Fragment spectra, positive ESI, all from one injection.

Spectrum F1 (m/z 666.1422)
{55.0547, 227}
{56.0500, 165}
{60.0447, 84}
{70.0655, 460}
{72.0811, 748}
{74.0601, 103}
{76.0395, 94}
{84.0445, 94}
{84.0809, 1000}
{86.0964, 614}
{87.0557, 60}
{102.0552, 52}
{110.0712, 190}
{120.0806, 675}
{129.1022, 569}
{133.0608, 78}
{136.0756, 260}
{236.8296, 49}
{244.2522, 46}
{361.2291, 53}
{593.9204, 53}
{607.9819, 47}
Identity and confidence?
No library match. No confident formula. Small ions: 136.0756 C8H10NO+, 129.1022 C6H13N2O+, 120.0806 C8H10N+, 110.0712 C5H8N3+, 102.0552 C4H8NO2+, 87.0557 C3H7N2O+, 86.0964 C5H12N+, 84.0809 C5H10N+, 84.0445 C4H6NO+, 76.0395 C2H6NO2+, 74.0601 C3H8NO+, 72.0811 C4H10N+, 70.0655 C4H8N+, 60.0447 C2H6NO+, 56.0500 C3H6N+, 55.0547 C4H7+. Possible markers: 136.0756 (tyrosine immonium), 120.0806 (phenylalanine immonium), 110.0712 (histidine immonium). tR 253 s.

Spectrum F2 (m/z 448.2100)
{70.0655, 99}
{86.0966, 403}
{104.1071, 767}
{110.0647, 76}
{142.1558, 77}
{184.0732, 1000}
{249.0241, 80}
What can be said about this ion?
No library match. No confident formula. Small ions: 104.1071 C5H14NO+, 86.0966 C5H12N+, 70.0655 C4H8N+. Possible markers: 104.1071 (choline). tR 199 s.

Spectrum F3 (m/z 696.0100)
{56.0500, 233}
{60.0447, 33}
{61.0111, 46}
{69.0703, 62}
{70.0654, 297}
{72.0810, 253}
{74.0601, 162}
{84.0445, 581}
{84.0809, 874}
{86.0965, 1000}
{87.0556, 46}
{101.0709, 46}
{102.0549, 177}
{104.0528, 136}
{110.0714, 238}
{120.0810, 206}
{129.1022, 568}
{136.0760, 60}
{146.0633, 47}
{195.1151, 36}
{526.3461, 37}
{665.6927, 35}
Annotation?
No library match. No confident formula. Small ions: 136.0760 C8H10NO+, 129.1022 C6H13N2O+, 120.0810 C8H10N+, 110.0714 C5H8N3+, 102.0549 C4H8NO2+, 86.0965 C5H12N+, 84.0809 C5H10N+, 84.0445 C4H6NO+, 74.0601 C3H8NO+, 72.0810 C4H10N+, 70.0654 C4H8N+, 69.0703 C5H9+, 56.0500 C3H6N+. Possible markers: 120.0810 (phenylalanine immonium), 110.0714 (histidine immonium), 86.0965 (leucine or isoleucine immonium). tR 267 s.

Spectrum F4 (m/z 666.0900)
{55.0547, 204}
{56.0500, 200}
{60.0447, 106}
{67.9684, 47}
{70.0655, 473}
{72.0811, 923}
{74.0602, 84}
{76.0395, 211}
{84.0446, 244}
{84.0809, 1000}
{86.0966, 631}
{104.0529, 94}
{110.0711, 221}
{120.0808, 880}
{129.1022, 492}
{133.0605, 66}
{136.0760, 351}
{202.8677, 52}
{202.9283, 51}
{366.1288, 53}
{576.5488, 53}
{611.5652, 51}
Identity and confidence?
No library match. No confident formula. Small ions: 136.0760 C8H10NO+, 129.1022 C6H13N2O+, 120.0808 C8H10N+, 110.0711 C5H8N3+, 86.0966 C5H12N+, 84.0809 C5H10N+, 84.0446 C4H6NO+, 76.0395 C2H6NO2+, 74.0602 C3H8NO+, 72.0811 C4H10N+, 70.0655 C4H8N+, 60.0447 C2H6NO+, 56.0500 C3H6N+, 55.0547 C4H7+. Possible markers: 136.0760 (tyrosine immonium), 120.0808 (phenylalanine immonium), 110.0711 (histidine immonium). tR 252 s.

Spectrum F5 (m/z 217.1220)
{58.9129, 53}
{65.9959, 57}
{105.0696, 90} (C8H9+ (loss of C6H8O2))
{119.0853, 87} (C9H11+ (loss of C5H6O2))
{129.0699, 101} (C10H9+ (loss of C4H8O2))
{131.0859, 80} (C10H11+ (loss of C4H6O2))
{133.0646, 153} (C9H9O+ (loss of C5H8O))
{133.1009, 97} (C10H13+ (loss of C4H4O2))
{135.9261, 144}
{143.0854, 279} (C11H11+ (loss of C3H6O2))
{153.9366, 283}
{157.1013, 318} (C12H13+ (loss of C2H4O2))
{171.1167, 109} (C13H15+ (loss of CH2O2))
{175.1116, 60} (C12H15O+ (loss of C2H2O))
{181.1017, 83} (C14H13+ (loss of 2 H2O))
{189.1286, 70}
{199.1116, 245} (C14H15O+ (loss of H2O))
{200.9530, 71}
{217.1229, 1000} (precursor)
Identity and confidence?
The ion is C14H17O2+. A better scan would help confirm this. Estimated probability 0.97. tR 322 s.
Candidates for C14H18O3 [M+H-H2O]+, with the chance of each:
  CC1(C)CC2C=C(C=O)C3COC(=O)CC23C1, p=0.22
  CC(C)=CCCC1=CCC2C(=O)OC(=O)C2C1, p=0.08
  none of these, p=0.70

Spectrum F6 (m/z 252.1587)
{67.0549, 57} (C5H7+ (loss of C9H15NO3))
{81.0701, 326} (C6H9+ (loss of C8H13NO3))
{92.9642, 70}
{95.0856, 97} (C7H11+ (loss of C7H11NO3))
{96.0804, 62} (C6H10N+ (loss of C8H12O3))
{109.0648, 140} (C7H9O+ (loss of C7H13NO2))
{124.0758, 157} (C7H10NO+ (loss of C7H12O2))
{142.0862, 86} (C7H12NO2+ (loss of C7H10O))
{170.0378, 74}
{170.0803, 102} (C8H12NO3+ (loss of C6H10))
{206.1539, 607} (C13H20NO+ (loss of CH2O2))
{252.1595, 1000} (precursor)
Annotation?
Ion formula probably C14H22NO3+. Estimated probability 0.62. tR 293 s.
Candidates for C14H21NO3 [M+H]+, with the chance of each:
  14-hydroxy-14-azadispiro[5.1.58.26]pentadecane-7,15-dione, O=C1N(O)C2(CCCCC2)C(=O)C12CCCCC2, p=0.10
  none of these, p=0.90

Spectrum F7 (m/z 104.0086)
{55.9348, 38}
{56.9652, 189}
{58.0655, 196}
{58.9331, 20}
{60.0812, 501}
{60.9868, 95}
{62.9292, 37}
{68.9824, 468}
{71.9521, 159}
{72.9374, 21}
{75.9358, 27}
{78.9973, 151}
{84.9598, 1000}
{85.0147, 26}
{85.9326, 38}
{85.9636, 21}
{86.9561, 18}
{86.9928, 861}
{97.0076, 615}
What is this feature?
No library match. No confident formula. tR 13 s.

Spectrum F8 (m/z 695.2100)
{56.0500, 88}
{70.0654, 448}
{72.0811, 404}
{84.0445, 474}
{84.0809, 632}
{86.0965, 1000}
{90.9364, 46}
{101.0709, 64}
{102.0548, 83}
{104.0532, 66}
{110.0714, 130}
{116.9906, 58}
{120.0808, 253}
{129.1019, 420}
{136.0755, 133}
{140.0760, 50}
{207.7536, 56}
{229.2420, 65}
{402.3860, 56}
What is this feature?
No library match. Formula candidates: C22H39N4O21+ (score 0.28, explains 80%). Small ions: 136.0755 C8H10NO+, 120.0808 C8H10N+, 110.0714 C5H8N3+, 102.0548 C4H8NO2+, 101.0709 C4H9N2O+, 86.0965 C5H12N+, 84.0809 C5H10N+, 84.0445 C4H6NO+, 72.0811 C4H10N+, 70.0654 C4H8N+, 56.0500 C3H6N+. Possible markers: 120.0808 (phenylalanine immonium), 86.0965 (leucine or isoleucine immonium), 84.0809 (lysine or pipecolate immonium). tR 268 s.

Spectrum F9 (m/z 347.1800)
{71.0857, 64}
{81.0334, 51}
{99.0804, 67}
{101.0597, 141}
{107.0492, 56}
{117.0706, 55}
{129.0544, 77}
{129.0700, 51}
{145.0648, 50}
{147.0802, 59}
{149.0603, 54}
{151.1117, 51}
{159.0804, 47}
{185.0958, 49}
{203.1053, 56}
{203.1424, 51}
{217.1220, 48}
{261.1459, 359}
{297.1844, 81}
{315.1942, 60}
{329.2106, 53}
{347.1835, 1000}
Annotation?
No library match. No confident formula. Small ions: 151.1117 C10H15O+, 129.0700 C10H9+, 129.0544 C6H9O3+, 107.0492 C7H7O+, 101.0597 C5H9O2+, 99.0804 C6H11O+, 81.0334 C5H5O+, 71.0857 C5H11+. tR 292 s.

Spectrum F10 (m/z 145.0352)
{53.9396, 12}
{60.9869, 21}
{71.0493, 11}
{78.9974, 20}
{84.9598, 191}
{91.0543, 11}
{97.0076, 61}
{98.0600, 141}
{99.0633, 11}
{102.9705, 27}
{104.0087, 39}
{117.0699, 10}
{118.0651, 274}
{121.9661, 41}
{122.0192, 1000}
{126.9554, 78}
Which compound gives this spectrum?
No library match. No confident formula. tR 60 s.

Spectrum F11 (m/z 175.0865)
{60.0221, 24}
{60.0560, 414}
{60.9010, 24}
{70.0654, 587} (C4H8N+ (loss of C6H3NO))
{72.0814, 35}
{112.0878, 35}
{116.0708, 319}
{125.0027, 109}
{126.9559, 28}
{130.0651, 451} (C9H8N+ (loss of CH3NO))
{130.0981, 109}
{132.0443, 457} (C8H6NO+ (loss of C2H5N))
{157.0762, 301} (C10H9N2+ (loss of H2O))
{158.0601, 1000} (C10H8NO+ (loss of NH3))
{158.0930, 51}
{175.0866, 299} (precursor)
Which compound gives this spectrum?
C10H11N2O+; most likely C10H10N2O as [M+H]+. No structure assigned. Estimated probability 0.83. tR 32 s.

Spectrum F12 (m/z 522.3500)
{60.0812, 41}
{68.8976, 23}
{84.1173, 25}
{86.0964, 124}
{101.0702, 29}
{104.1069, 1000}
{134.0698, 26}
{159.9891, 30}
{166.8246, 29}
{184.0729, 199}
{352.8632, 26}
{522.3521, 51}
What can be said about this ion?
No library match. No confident formula. Small ions: 104.1069 C5H14NO+, 86.0964 C5H12N+. Possible markers: 104.1069 (choline). tR 328 s.

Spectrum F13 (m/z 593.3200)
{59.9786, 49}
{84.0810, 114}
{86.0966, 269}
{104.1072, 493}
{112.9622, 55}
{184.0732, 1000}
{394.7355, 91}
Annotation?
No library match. No confident formula. Small ions: 104.1072 C5H14NO+, 86.0966 C5H12N+, 84.0810 C5H10N+. Possible markers: 104.1072 (choline). tR 236 s.

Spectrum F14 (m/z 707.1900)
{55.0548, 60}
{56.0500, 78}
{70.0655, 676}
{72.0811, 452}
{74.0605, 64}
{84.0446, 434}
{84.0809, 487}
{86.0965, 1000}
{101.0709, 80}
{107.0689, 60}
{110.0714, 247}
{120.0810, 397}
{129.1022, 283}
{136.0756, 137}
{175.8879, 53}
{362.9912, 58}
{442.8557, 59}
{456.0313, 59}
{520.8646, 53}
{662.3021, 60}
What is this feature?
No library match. No confident formula. Small ions: 136.0756 C8H10NO+, 129.1022 C6H13N2O+, 120.0810 C8H10N+, 110.0714 C5H8N3+, 101.0709 C4H9N2O+, 86.0965 C5H12N+, 84.0809 C5H10N+, 84.0446 C4H6NO+, 74.0605 C3H8NO+, 72.0811 C4H10N+, 70.0655 C4H8N+, 56.0500 C3H6N+, 55.0548 C4H7+. Possible markers: 120.0810 (phenylalanine immonium), 110.0714 (histidine immonium), 86.0965 (leucine or isoleucine immonium). tR 269 s.

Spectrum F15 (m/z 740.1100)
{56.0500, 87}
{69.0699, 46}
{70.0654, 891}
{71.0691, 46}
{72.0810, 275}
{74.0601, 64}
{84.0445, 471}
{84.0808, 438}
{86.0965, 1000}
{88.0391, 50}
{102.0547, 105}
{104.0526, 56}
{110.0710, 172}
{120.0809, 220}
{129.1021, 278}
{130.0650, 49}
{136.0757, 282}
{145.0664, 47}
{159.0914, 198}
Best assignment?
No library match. No confident formula. Small ions: 159.0914 C10H11N2+, 136.0757 C8H10NO+, 129.1021 C6H13N2O+, 120.0809 C8H10N+, 110.0710 C5H8N3+, 102.0547 C4H8NO2+, 86.0965 C5H12N+, 84.0808 C5H10N+, 84.0445 C4H6NO+, 74.0601 C3H8NO+, 72.0810 C4H10N+, 70.0654 C4H8N+, 56.0500 C3H6N+. Possible markers: 159.0914 (tryptophan immonium), 136.0757 (tyrosine immonium), 120.0809 (phenylalanine immonium). tR 294 s.

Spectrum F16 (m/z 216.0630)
{55.0183, 182} (C3H3O+ (loss of C2H12NO5P))
{62.0606, 402} (C2H8NO+ (loss of C3H7O5P))
{70.0654, 1000} (C4H8N+ (loss of CH7O6P))
{72.0809, 998} (C4H10N+ (loss of CH5O6P))
{74.0604, 303} (C3H8NO+ (loss of C2H7O5P))
{84.9601, 316}
{134.1521, 209}
{185.9018, 338}
{187.9185, 225}
{188.9243, 343}
{197.9522, 452}
{198.9722, 373}
{203.9123, 247}
Best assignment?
[M+H]+ of C5H14NO6P; best candidate, uncertain: glycerol-3-phosphoethanolamine, NCCOP(=O)(O)OCC(O)CO. Another ion of the same compound would help confirm this. Estimated probability 0.54. tR 19 s.

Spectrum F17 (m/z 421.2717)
{52.9036, 41}
{57.0187, 41}
{60.0703, 44}
{82.9451, 51}
{96.0774, 46}
{98.9396, 49}
{98.9842, 294} (H4O4P+)
{103.9500, 51}
{155.0103, 819} (C3H8O5P+)
{183.0417, 1000} (C5H12O5P+)
{314.8459, 57}
{411.3304, 59}
What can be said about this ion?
Ion formula probably C21H42O6P+. Estimated probability 0.58. tR 497 s.

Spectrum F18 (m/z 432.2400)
{52.9028, 50}
{69.0339, 84} (C4H5O+)
{72.0822, 63}
{84.0281, 56}
{105.0697, 1000} (C8H9+)
{121.0650, 324} (C8H9O+)
{155.8233, 73}
{193.7734, 70}
{201.9335, 66}
{267.1230, 62} (C14H19O5+ (loss of C10H15NO))
{432.2458, 390}
Best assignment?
Ion formula probably C24H34NO6+. Estimated probability 0.85. tR 304 s.

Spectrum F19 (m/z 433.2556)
{93.1252, 34}
{105.0700, 374} (C8H9+)
{106.0738, 47}
{121.0654, 60} (C8H9O+)
{137.1411, 32}
{145.0081, 34}
{433.2573, 1000} (precursor)
What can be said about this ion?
Ion formula probably C23H38NaO6+. Another ion of the same compound would help confirm this. Estimated probability 0.75. tR 303 s.

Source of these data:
Species: Mus musculus
Instrument: Q Exactive
Study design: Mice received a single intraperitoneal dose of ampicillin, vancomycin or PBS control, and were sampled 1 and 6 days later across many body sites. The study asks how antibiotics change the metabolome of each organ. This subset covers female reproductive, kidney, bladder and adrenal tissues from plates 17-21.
This injection: method: C18 reverse phase, positive ESI, Q Exactive; material: uterus; extract: methanol-water (1:1); sex: female
Dataset: ABX 3D Mouse Plates 17-21
